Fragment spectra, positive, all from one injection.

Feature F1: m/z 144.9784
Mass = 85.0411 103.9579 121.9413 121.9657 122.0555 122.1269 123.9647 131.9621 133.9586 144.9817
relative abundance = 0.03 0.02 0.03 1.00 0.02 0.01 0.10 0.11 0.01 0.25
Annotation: Likely inorganic or metal-containing ion. Elutes at 615 s.

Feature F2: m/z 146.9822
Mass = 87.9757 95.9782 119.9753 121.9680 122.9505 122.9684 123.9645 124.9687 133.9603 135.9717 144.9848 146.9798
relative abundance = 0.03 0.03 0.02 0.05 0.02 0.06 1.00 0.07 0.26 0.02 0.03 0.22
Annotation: Likely inorganic or metal-containing ion. Elutes at 584 s.

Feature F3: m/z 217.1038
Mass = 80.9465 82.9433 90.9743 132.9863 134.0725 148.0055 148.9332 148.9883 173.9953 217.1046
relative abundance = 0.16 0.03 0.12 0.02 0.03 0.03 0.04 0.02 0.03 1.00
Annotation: Likely inorganic or metal-containing ion. Elutes at 592 s.

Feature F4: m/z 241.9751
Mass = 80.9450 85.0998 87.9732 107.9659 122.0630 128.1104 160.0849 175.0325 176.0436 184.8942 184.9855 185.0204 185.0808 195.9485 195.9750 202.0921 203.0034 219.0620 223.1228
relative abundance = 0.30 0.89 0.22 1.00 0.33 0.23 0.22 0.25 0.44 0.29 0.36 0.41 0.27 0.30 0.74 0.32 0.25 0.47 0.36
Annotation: Best ion formula, uncertain: C10H6Cl2NO2+. This scan alone may not settle the call. Elutes at 593 s.

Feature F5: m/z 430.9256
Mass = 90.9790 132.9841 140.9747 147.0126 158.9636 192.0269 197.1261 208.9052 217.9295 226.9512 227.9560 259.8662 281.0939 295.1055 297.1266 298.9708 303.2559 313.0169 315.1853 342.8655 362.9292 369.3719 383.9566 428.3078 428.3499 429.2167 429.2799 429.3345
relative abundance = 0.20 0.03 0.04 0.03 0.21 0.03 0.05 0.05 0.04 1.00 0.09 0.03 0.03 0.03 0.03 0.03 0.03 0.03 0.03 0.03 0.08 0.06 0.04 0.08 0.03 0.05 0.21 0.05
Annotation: Likely inorganic or metal-containing ion. Elutes at 594 s.

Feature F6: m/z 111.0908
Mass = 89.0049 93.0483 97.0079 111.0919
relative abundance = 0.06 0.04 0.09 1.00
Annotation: Best ion formula, uncertain: C6H11N2+. Elutes at 602 s.

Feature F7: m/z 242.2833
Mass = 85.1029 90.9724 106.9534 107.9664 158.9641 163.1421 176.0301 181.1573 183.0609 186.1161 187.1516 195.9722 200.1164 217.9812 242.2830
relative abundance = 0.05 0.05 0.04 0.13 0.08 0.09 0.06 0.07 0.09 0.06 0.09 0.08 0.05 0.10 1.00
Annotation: Composition C16H36N+; not identified further. This scan alone may not settle the call. Elutes at 592 s.

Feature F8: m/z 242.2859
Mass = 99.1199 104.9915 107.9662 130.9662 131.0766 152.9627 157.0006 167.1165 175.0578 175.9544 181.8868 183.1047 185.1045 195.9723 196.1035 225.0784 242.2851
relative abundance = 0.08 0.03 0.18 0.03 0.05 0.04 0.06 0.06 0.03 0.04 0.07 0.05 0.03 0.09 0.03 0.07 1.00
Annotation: Best ion formula, uncertain: C16H36N+. This scan alone may not settle the call. Elutes at 614 s.

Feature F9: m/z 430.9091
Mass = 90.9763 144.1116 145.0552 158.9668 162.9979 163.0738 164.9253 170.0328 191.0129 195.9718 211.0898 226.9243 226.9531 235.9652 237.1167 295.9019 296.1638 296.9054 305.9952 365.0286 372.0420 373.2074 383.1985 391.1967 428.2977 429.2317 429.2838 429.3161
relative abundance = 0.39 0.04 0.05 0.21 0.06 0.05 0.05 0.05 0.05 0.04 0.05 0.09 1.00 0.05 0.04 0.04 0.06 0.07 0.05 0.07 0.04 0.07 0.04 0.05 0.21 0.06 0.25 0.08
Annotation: Likely inorganic or metal-containing ion. This scan alone may not settle the call. Elutes at 616 s.

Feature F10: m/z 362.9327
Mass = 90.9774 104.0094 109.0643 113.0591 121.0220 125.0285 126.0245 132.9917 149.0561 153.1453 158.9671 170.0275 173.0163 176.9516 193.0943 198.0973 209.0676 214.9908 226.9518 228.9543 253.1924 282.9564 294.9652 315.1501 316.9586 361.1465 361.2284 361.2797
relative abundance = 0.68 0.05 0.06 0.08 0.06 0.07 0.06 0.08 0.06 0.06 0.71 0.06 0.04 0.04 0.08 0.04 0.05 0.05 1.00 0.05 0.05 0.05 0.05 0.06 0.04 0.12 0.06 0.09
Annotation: Likely inorganic or metal-containing ion. Elutes at 609 s.

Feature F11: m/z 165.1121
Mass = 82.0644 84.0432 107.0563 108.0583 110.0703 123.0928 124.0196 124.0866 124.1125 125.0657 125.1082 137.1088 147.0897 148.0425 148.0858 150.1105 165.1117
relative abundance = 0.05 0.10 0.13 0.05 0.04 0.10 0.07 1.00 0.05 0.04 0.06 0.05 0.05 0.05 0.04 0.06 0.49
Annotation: Formula: undetermined. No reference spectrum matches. Elutes at 599 s.

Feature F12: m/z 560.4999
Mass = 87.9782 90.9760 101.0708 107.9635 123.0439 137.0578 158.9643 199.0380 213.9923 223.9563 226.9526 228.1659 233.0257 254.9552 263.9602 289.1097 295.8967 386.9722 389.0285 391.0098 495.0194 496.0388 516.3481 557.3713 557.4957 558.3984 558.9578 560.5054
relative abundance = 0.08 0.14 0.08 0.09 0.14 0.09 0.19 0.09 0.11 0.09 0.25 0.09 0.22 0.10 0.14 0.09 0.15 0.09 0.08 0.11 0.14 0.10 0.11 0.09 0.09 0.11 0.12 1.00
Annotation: Best ion formula, uncertain: C36H66NO3+. This scan alone may not settle the call. Elutes at 585 s.

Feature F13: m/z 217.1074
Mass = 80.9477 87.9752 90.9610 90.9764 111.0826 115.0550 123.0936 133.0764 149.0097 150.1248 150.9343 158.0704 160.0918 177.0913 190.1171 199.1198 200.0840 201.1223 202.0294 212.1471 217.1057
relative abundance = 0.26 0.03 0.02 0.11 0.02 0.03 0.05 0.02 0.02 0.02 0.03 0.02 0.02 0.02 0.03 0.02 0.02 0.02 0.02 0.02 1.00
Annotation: Likely inorganic or metal-containing ion. This scan alone may not settle the call. Elutes at 591 s.

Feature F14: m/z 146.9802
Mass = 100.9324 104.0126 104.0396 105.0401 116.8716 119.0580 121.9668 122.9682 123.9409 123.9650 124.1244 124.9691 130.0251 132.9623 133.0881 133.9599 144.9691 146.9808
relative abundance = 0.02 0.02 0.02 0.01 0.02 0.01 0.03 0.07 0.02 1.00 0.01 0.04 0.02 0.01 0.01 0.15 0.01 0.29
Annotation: Likely inorganic or metal-containing ion. Elutes at 605 s.

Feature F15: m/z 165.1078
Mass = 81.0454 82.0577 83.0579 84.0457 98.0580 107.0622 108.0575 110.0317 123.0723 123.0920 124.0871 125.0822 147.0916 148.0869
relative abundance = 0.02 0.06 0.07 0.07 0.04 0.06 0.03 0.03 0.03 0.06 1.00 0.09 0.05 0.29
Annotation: Formula: undetermined. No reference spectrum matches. Elutes at 616 s.

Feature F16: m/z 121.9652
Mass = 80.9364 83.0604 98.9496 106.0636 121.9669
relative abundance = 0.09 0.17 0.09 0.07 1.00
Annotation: Likely inorganic or metal-containing ion. This scan alone may not settle the call. Elutes at 599 s.

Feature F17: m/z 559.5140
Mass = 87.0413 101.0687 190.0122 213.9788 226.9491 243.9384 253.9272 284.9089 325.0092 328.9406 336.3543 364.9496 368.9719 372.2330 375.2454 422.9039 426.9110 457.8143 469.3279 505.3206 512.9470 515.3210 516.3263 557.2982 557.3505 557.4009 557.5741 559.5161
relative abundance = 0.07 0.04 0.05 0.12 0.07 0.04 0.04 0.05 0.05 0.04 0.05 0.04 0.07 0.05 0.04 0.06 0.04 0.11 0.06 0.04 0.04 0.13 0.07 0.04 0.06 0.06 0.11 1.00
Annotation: Best ion formula, uncertain: C34H68N2NaO2+. This ion alone may not settle the call. Elutes at 618 s.

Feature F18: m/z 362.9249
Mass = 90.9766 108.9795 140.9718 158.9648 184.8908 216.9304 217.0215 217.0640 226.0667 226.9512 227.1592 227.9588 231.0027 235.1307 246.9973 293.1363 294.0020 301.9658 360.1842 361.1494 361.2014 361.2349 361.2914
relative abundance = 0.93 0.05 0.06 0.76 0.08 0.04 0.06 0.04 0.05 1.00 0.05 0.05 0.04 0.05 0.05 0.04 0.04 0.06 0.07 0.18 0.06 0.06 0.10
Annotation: Likely inorganic or metal-containing ion. Elutes at 607 s.

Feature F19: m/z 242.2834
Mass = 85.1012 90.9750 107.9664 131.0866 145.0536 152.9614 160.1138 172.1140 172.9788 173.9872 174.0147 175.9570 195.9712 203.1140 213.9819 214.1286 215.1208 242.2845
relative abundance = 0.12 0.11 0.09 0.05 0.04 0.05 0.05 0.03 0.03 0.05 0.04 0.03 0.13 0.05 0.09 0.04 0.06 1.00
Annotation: Best ion formula, uncertain: C16H36N+. This scan alone may not settle the call. Elutes at 617 s.

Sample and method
Sample origin: Homo sapiens
MS platform: impact
Extract: ethanol-water (9:1)
Material: feces
Clinical group: healthy
Method: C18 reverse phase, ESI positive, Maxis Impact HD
Time: day 24
Dataset: Malawi Legume Study
